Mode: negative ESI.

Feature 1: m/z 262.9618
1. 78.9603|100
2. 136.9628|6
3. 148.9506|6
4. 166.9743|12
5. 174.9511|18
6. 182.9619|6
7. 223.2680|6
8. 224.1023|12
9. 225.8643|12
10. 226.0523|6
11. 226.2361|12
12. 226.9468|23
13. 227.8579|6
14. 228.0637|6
Likely inorganic or metal-containing ion. Retention time: 7.9 min.

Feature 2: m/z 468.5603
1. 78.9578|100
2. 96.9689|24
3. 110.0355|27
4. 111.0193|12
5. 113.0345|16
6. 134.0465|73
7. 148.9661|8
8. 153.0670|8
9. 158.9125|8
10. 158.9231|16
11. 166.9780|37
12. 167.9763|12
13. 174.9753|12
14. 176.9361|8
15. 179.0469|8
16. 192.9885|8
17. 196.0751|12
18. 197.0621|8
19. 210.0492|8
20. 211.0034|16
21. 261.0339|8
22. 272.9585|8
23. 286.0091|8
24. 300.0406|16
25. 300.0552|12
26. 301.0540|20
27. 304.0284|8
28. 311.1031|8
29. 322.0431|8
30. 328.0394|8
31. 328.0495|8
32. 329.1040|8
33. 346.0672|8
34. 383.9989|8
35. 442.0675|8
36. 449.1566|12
By mass alone: 113.0345 C4H5N2O2-, 111.0193 C4H3N2O2-. Formula: undetermined. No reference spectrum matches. Retention time: 7.8 min.

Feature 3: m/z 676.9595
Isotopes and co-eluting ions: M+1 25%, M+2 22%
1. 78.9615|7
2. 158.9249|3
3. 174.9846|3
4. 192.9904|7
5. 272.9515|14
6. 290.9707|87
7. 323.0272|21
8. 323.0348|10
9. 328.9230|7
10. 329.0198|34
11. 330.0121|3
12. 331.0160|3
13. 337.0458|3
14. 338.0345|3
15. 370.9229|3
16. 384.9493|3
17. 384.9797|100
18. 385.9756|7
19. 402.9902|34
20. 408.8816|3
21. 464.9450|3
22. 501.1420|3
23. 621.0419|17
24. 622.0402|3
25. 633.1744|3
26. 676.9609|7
Likely inorganic or metal-containing ion. A better scan would help confirm this. Retention time: 7.9 min.

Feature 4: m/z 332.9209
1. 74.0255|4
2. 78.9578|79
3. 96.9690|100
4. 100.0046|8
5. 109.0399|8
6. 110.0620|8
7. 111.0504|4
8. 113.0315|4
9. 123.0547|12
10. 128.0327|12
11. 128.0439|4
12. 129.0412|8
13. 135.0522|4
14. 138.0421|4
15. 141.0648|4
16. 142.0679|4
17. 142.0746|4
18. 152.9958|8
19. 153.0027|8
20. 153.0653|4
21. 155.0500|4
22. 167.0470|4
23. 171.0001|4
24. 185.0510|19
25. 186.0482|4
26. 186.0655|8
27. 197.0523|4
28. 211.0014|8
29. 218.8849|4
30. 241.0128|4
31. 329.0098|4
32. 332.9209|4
By mass alone: 110.0620 C6H8NO-, 100.0046 C3H2NO3-. Formula: undetermined. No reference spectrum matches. Retention time: 7.8 min.

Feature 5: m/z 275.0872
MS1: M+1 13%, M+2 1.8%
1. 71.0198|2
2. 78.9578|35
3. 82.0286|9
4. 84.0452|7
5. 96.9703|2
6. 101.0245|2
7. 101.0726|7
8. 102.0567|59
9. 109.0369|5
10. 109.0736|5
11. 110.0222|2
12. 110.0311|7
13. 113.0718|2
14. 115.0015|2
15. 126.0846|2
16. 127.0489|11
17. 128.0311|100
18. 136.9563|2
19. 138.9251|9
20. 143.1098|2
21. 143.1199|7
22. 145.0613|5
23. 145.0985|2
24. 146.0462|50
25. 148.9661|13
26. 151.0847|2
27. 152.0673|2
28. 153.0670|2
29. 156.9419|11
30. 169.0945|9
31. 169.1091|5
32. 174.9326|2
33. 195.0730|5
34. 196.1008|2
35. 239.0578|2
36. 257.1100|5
Ion formula C10H15N2O7-; adduct and structure open. A better scan would help confirm this. Retention time: 7.8 min.

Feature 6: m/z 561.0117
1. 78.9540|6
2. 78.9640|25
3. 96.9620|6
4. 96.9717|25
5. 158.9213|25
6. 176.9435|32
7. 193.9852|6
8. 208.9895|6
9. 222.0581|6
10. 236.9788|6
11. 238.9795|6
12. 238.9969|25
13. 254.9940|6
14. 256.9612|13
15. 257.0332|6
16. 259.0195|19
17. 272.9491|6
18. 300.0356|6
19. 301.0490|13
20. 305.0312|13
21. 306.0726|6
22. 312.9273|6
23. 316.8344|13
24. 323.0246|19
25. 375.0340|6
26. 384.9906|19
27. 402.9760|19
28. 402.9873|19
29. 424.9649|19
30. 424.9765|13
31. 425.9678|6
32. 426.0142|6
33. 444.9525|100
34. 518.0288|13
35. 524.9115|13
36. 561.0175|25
Likely inorganic or metal-containing ion. Retention time: 8.0 min.

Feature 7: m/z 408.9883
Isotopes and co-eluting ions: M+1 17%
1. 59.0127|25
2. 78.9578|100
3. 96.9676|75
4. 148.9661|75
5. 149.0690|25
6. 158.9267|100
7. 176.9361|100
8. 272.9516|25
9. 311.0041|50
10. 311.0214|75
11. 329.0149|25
Likely inorganic or metal-containing ion. Retention time: 7.8 min.

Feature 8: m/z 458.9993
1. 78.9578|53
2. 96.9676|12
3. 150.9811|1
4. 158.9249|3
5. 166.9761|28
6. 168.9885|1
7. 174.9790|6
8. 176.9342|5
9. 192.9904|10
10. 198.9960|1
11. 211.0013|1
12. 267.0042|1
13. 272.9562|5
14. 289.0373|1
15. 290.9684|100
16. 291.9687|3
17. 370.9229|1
Likely inorganic or metal-containing ion. Retention time: 7.9 min.

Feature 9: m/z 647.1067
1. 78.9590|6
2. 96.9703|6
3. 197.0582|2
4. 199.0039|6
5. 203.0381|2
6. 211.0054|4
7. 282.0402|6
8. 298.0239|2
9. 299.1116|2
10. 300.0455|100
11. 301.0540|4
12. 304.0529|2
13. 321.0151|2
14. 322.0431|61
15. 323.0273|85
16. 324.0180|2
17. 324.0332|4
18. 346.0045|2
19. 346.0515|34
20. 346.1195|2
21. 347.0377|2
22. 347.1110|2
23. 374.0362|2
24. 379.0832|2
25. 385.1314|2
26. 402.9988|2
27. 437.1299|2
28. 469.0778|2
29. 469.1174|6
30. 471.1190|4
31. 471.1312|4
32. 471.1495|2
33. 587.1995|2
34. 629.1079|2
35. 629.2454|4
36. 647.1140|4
Best ion formula, uncertain: C17H33N2O20P2-. This ion alone may not settle the call. Retention time: 7.7 min.
Annotated peaks: 647.1140: precursor; 96.9703: H2O4P-; 78.9590: O3P-

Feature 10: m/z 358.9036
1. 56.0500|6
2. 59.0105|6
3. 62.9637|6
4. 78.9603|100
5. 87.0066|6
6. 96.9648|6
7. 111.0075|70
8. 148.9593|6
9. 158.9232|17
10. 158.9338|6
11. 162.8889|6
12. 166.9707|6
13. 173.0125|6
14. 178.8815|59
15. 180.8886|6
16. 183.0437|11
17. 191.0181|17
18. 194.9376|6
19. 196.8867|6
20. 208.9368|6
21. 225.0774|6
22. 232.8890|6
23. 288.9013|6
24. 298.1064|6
Likely inorganic or metal-containing ion. The spectrum may be mixed. Retention time: 7.8 min.

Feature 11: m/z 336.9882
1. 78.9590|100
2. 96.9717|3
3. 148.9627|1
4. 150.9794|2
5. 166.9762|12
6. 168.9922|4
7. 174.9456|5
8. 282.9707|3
Likely inorganic or metal-containing ion. Retention time: 7.8 min.

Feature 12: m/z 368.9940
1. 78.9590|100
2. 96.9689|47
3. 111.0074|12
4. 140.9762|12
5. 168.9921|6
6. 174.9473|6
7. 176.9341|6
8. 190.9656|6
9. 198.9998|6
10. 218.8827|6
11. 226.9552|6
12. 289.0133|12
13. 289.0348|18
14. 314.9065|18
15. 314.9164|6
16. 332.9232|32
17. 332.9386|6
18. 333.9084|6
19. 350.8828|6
Likely inorganic or metal-containing ion. Retention time: 7.9 min.

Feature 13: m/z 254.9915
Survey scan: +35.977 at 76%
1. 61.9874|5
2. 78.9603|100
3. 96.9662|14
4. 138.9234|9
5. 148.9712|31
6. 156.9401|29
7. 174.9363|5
Tentatively Ascorbic acid 2-phosphate, O=C1OC(C(O)CO)C(O)=C1OP(=O)(O)O (C6H9O9P, [M-H]-). Retention time: 7.8 min.
Chance of each structure for C6H9O9P [M-H]-: 0.61 Ascorbic acid 2-phosphate, O=C1OC(C(O)CO)C(O)=C1OP(=O)(O)O; 0.39 something else
Annotated peaks: 78.9603: O3P- (C6H8O6 lost)

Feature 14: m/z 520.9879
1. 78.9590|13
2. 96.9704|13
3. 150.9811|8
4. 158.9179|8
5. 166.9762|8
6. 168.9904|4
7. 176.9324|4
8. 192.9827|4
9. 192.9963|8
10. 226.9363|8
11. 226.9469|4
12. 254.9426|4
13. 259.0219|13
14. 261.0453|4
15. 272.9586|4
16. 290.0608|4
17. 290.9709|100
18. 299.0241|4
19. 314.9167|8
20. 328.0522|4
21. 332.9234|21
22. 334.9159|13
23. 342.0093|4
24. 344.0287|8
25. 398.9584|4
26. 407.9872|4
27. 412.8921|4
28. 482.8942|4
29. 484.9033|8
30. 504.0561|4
Likely inorganic or metal-containing ion. Retention time: 7.9 min.

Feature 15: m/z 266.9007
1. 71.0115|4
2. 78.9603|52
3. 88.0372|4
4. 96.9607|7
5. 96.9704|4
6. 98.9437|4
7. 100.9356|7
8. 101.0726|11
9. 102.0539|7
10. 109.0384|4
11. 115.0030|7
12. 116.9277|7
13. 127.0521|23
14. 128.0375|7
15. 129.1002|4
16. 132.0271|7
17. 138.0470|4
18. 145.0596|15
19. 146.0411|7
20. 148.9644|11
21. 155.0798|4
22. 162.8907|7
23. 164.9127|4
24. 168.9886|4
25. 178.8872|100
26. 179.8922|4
Likely inorganic or metal-containing ion. A better scan would help confirm this. Retention time: 7.8 min.

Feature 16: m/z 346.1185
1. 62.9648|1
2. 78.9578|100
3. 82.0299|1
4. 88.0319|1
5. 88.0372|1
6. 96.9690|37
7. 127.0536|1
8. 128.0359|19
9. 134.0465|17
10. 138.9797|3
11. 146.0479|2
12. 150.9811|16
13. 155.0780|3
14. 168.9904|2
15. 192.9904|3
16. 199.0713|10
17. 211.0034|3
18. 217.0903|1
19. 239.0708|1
Candidate ion formulas, none certain: C11H26NO7P2- (score 0.44, explains 91%). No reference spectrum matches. The spectrum may be mixed. Retention time: 7.7 min.

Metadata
Species: Homo sapiens
Mass spectrometer: ABI Sciex 6600 TripleTOF
Strain: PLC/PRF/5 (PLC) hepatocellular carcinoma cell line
Material: Cultured cells
Genotype: circLARP2 knockout
Sample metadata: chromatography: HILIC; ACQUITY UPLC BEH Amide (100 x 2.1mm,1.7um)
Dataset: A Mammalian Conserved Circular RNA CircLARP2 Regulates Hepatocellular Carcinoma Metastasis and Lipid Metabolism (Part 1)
